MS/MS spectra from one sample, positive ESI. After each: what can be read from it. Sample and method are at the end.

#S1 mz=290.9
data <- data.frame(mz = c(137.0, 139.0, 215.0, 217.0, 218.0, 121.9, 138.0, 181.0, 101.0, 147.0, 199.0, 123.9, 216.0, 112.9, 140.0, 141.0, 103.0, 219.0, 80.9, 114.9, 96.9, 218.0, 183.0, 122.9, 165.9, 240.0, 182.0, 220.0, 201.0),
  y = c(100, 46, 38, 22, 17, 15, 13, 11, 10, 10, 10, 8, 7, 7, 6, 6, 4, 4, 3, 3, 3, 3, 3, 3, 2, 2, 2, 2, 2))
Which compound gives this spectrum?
Likely inorganic or metal-containing ion. (p = 0.80). RT 2.5 min.

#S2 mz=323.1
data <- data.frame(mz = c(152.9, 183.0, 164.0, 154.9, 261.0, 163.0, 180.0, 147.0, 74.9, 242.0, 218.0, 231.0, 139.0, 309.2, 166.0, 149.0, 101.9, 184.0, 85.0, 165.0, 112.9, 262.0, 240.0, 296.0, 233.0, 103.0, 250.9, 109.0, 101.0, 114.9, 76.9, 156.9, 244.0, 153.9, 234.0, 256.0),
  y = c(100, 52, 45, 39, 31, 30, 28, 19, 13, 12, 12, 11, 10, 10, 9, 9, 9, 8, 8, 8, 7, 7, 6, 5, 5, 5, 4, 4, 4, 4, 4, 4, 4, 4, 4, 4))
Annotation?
Likely metal adduct ion. (p = 0.56). RT 2.5 min.

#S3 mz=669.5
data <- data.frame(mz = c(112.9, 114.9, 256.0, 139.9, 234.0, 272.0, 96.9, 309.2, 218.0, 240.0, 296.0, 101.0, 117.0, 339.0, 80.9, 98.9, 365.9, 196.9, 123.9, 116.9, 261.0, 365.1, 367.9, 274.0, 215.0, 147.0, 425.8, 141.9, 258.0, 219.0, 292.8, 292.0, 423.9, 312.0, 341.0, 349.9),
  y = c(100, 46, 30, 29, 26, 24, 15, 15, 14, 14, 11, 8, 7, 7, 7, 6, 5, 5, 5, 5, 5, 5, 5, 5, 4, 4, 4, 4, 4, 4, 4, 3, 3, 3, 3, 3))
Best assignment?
Likely inorganic or metal-containing ion. (p = 0.80). RT 2.5 min.

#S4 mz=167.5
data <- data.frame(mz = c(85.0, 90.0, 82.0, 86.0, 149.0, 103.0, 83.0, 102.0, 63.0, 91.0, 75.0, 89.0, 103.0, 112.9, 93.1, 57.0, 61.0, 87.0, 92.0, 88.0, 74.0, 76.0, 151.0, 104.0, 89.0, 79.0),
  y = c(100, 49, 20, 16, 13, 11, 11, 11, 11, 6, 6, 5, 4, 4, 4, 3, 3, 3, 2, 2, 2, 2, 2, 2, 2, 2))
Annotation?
Likely inorganic or metal-containing ion. (p = 0.80). RT 2.5 min.

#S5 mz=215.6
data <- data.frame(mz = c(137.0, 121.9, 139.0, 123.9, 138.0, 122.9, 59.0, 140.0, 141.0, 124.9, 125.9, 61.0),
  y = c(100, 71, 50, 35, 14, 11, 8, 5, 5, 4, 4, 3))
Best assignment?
Likely inorganic or metal-containing ion. (p = 0.80). RT 2.5 min.

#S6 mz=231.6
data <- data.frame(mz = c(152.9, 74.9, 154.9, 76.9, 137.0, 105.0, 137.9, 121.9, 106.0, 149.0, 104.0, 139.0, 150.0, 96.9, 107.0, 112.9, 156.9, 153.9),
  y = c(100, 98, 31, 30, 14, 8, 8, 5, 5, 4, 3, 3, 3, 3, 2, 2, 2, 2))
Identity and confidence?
Likely inorganic or metal-containing ion. (p = 0.80). RT 2.5 min.

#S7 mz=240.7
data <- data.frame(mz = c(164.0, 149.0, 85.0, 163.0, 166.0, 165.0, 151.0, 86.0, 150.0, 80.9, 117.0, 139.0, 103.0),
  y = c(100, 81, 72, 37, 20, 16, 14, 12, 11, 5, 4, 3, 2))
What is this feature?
Likely inorganic or metal-containing ion. (p = 0.80). RT 2.5 min.

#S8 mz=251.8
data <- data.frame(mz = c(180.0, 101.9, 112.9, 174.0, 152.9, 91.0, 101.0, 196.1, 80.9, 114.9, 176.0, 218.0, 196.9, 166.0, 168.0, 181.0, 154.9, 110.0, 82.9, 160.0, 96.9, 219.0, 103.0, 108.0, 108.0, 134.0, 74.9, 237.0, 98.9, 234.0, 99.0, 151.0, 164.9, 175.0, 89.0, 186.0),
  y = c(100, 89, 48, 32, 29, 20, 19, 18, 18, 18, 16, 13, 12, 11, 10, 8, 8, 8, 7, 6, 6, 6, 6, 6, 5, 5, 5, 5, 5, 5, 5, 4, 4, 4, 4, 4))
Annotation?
Likely inorganic or metal-containing ion. (p = 0.80). RT 2.5 min.

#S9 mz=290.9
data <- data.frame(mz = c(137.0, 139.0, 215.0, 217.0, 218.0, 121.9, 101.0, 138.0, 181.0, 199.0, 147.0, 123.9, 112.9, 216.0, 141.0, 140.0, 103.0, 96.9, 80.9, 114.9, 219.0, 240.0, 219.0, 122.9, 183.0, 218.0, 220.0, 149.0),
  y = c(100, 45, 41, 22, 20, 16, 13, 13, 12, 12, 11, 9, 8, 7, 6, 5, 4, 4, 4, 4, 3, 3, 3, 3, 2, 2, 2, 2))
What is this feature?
Likely inorganic or metal-containing ion. (p = 0.80). RT 2.5 min.

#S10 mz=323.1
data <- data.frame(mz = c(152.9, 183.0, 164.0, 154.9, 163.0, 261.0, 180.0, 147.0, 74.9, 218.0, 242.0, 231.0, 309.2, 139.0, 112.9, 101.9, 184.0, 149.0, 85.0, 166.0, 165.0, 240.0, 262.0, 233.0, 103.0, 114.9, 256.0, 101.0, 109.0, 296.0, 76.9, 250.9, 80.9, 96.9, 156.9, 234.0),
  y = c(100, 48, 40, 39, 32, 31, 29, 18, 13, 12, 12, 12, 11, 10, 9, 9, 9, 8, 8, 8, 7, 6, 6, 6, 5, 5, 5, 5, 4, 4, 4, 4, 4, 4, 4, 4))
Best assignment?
Likely metal adduct ion. (p = 0.56). RT 2.5 min.

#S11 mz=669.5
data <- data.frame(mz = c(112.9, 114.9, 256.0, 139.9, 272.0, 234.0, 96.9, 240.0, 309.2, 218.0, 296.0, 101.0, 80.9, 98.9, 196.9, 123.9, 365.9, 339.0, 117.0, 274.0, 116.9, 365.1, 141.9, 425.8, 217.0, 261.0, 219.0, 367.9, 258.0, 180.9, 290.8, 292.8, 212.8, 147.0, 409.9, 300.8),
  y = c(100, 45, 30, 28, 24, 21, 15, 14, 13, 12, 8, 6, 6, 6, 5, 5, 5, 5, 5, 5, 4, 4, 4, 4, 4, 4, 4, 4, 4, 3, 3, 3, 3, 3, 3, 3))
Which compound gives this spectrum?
Likely inorganic or metal-containing ion. (p = 0.80). RT 2.5 min.

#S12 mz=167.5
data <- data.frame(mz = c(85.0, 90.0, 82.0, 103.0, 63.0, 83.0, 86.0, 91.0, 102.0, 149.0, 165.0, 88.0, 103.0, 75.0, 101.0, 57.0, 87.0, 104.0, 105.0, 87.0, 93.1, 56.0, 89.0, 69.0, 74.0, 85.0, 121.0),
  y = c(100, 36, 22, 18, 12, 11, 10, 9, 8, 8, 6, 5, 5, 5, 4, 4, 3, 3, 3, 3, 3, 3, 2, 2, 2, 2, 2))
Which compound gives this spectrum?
Likely inorganic or metal-containing ion. (p = 0.80). RT 2.5 min.

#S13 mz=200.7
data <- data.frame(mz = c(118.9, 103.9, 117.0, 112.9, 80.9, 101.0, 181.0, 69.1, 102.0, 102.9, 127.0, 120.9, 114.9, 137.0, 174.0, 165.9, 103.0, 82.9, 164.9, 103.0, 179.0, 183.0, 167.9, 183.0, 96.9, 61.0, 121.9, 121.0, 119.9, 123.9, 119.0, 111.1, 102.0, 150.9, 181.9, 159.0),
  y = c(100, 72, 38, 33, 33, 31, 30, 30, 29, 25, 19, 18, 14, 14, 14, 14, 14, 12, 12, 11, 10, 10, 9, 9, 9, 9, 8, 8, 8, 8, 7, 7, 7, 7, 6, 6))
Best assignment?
Likely inorganic or metal-containing ion. A better scan would help confirm this. (p = 0.78). RT 2.5 min.

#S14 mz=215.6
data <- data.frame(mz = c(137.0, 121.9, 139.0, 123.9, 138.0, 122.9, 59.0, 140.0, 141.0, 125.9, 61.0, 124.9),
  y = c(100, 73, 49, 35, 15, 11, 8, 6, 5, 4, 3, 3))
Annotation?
Likely inorganic or metal-containing ion. (p = 0.80). RT 2.6 min.

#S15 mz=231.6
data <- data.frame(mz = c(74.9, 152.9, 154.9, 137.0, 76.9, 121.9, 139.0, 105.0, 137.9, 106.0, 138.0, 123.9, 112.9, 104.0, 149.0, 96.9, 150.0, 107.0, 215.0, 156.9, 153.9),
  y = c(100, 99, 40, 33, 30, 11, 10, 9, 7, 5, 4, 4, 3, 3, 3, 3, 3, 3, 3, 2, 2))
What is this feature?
Likely inorganic or metal-containing ion. (p = 0.80). RT 2.6 min.

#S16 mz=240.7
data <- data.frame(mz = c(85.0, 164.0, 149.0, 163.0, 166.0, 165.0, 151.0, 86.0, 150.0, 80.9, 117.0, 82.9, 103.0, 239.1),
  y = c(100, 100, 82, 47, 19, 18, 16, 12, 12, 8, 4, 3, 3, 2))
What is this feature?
Likely inorganic or metal-containing ion. (p = 0.80). RT 2.6 min.

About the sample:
Organism or sample type: Brachypodium distachyon
Acquired on: TripleTOF 6600
Preparation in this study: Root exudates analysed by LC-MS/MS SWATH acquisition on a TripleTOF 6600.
Study design: The design appears to compare exudates of plants alone with those exposed to the fungus, possibly with a fungal mutant.
This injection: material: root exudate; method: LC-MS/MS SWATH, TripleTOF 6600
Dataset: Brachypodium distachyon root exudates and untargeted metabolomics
Keywords: Untargeted metabolomics
Accession: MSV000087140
